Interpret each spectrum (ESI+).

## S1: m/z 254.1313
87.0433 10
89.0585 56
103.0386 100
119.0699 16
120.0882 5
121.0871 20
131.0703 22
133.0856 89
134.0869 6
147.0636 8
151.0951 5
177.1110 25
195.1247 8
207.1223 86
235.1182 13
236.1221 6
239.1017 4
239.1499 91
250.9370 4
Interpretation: Likely magnesium adduct ion: MgC8H21N3O3Na+. It comes off at 125 s.

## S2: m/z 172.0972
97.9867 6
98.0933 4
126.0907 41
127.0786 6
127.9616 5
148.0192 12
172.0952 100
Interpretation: Tentatively Levetiracetam acid, CCC(C(=O)O)N1CCCC1=O (C8H13NO3, [M+H]+). Likely class: Carboxylic acids and derivatives. It comes off at 144 s.
Peaks:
- 172.0952 = C8H14NO3+ precursor
- 126.0907 = C7H12NO+ (loss of CH2O2)
Structure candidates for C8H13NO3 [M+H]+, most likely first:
- Levetiracetam acid, CCC(C(=O)O)N1CCCC1=O: 0.68
- 2-hexenoylglycine, CCCC=CC(=O)C(N)C(=O)O: 0.04
- something else: 0.28

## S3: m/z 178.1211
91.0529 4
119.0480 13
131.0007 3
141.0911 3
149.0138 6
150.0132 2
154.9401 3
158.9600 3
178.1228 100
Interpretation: Best ion formula, uncertain: C11H16NO+. It comes off at 113 s.

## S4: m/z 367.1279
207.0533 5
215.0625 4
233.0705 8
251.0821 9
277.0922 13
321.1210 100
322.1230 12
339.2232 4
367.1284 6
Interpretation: Best ion formula, uncertain: C20H19N2O5+. This scan alone may not settle the call. It comes off at 136 s.
Peaks:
- 367.1284 = C20H19N2O5+ precursor
- 321.1210 = C19H17N2O3+ (loss of CH2O2)
- 277.0922 = C14H15NO5+•
- 251.0821 = C15H11N2O2+ (loss of C5H8O3)
- 233.0705 = C15H9N2O+ (loss of C5H10O4)

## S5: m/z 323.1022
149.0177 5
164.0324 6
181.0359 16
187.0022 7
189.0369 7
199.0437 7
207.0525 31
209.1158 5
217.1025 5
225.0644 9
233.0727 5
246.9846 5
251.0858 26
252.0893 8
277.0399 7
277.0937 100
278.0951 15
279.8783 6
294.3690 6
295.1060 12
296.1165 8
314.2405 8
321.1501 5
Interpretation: Best ion formula, uncertain: C18H15N2O4+. This scan alone may not settle the call. It comes off at 124 s.

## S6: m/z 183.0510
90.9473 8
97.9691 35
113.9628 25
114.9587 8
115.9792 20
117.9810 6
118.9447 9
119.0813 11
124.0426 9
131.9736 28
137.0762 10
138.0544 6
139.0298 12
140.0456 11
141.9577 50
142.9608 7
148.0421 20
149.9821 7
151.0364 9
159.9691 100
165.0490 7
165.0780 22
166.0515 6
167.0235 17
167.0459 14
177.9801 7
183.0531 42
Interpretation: Best ion formula, uncertain: C6H7N4O3+. This scan alone may not settle the call. Much of the strong signal is not assigned to this ion. It comes off at 36 s.

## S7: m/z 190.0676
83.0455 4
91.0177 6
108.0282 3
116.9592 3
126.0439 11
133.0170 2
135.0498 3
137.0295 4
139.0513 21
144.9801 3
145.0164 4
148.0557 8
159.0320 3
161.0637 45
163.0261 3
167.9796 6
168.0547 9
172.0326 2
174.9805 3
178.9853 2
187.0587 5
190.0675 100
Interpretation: Precursor loses C2H2O to 148.0557. No formula scored well. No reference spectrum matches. It comes off at 148 s.

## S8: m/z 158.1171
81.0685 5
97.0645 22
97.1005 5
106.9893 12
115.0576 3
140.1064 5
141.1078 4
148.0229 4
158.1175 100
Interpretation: C8H16NO2+; most likely C8H15NO2 as [M+H]+. No structure assigned. It comes off at 143 s.
Peaks:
- 158.1175 = C8H16NO2+ precursor
- 140.1064 = C8H14NO+ (loss of H2O)
- 97.1005 = C7H13+ (loss of CH3NO2)
- 97.0645 = C6H9O+ (loss of C2H7NO)
Structure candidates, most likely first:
- Vinylcyclohexene dioxide, C1CC2OC2CC1C1CO1 as [M+NH4]+: 0.18
- O=C(CCCCCO)N1CC1 as [M+H]+ (in silico): 0.07
- CCCC=CC(=O)NCCO as [M+H]+ (in silico): 0.03
- something else: 0.72

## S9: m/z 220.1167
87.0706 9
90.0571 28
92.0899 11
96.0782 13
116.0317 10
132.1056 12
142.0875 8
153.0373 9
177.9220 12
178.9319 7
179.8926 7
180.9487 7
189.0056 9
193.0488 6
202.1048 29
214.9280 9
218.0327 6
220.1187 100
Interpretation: The ion is C9H18NO5+. This scan alone may not settle the call. It comes off at 77 s.

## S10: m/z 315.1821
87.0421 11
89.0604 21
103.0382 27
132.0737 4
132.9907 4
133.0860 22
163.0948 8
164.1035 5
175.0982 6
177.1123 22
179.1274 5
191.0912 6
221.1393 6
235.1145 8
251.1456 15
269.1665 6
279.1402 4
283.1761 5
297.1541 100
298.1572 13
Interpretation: Likely magnesium adduct ion: MgC15H31O3S+. It comes off at 137 s.

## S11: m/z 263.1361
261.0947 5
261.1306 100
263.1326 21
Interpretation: Best ion formula, uncertain: C12H20N2NaO3+. This ion alone may not settle the call. It comes off at 125 s.

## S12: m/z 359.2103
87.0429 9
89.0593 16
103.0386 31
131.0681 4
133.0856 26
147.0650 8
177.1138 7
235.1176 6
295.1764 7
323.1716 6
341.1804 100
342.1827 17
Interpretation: Likely magnesium adduct ion: MgC17H35O4S+. It comes off at 149 s.

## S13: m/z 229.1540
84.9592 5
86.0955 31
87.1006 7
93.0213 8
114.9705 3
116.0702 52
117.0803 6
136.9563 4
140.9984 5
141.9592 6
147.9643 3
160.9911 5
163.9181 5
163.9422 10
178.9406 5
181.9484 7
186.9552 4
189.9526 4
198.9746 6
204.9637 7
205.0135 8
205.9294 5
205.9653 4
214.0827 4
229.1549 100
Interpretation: C11H21N2O3+; most likely C11H20N2O3 as [M+H]+. No structure assigned. Likely class: Carboxylic acids and derivatives. It comes off at 127 s.
Peaks:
- 229.1549 = C11H21N2O3+ precursor
- 116.0702 = C5H10NO2+ (loss of C6H11NO)
- 93.0213 = C5H3NO+•
- 86.0955 = C5H12N+ (loss of C6H9NO3)
Structure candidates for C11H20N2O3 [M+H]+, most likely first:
- H-Ile-Pro-OH, CCC(C)C(N)C(=O)N1CCCC1C(=O)O: 0.18
- Leucylproline, CC(C)CC(N)C(=O)N1CCCC1C(=O)O: 0.13
- something else: 0.69

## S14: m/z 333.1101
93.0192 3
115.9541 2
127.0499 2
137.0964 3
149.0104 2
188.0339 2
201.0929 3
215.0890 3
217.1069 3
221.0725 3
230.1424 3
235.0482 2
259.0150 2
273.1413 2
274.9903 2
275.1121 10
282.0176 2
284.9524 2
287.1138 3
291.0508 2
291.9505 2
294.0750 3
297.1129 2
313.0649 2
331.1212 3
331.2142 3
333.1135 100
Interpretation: Fragments with one fitting formula: 137.0964 C9H13O+, 127.0499 C5H7N2O2+. No formula scored well. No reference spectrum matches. It comes off at 141 s.

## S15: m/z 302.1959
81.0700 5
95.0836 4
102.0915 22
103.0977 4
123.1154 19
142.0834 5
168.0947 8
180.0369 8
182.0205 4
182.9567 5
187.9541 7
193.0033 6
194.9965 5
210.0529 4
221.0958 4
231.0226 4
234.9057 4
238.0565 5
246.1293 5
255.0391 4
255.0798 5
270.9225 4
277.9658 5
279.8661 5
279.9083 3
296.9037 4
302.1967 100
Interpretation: Best ion formula, uncertain: C15H28NO5+. It comes off at 118 s.

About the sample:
Species: Homo sapiens
Acquired on: maXis impact HD
Study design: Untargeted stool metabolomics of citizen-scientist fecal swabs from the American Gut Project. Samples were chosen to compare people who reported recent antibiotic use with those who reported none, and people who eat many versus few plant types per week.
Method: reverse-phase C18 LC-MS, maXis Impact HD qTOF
Material: stool (fecal swab)
Extract: 90% ethanol-water
Data set: American Gut Phase 1 - Metabolomics
MassIVE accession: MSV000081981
